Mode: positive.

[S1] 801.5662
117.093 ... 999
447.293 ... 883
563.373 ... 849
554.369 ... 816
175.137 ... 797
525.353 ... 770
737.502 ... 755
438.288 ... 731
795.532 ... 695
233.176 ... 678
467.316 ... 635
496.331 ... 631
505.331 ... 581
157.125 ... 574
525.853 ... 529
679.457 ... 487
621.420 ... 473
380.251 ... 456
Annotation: No confident formula. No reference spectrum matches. Retention time: 9.6 min.

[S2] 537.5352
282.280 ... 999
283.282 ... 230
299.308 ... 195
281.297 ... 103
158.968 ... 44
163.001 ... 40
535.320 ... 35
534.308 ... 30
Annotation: Tentatively N-[2-(hexadecanoylamino)ethyl]hexadecanamide, CCCCCCCCCCCCCCCC(=O)NCCNC(=O)CCCCCCCCCCCCCCC or a related isomer (C34H68N2O2, [M+H]+). Class: Fatty Acyls. Retention time: 11.6 min.
Possible structures for C34H68N2O2 [M+H]+ (probability): 0.68 N-[2-(hexadecanoylamino)ethyl]hexadecanamide, CCCCCCCCCCCCCCCC(=O)NCCNC(=O)CCCCCCCCCCCCCCC | 0.32 other
Assigned peaks: 299.308 C18H39N2O+ | 282.280 C18H36NO+ | 281.297 C18H37N2+

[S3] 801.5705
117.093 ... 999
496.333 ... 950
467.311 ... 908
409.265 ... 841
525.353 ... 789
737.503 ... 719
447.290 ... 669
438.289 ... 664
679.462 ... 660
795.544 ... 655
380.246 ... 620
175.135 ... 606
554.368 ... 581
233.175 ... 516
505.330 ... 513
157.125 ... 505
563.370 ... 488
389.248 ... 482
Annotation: No confident formula. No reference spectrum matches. Retention time: 10.1 min.

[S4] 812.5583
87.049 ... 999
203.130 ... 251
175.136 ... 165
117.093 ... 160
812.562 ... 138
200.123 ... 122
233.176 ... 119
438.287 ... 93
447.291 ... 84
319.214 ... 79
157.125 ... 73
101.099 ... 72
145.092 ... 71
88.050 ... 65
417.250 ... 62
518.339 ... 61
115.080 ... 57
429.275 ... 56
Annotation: No confident formula. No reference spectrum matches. Retention time: 10.0 min.

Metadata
Instrument: impact
Run type: blank
Method: LC-MS C18 positive ESI, maXis Impact
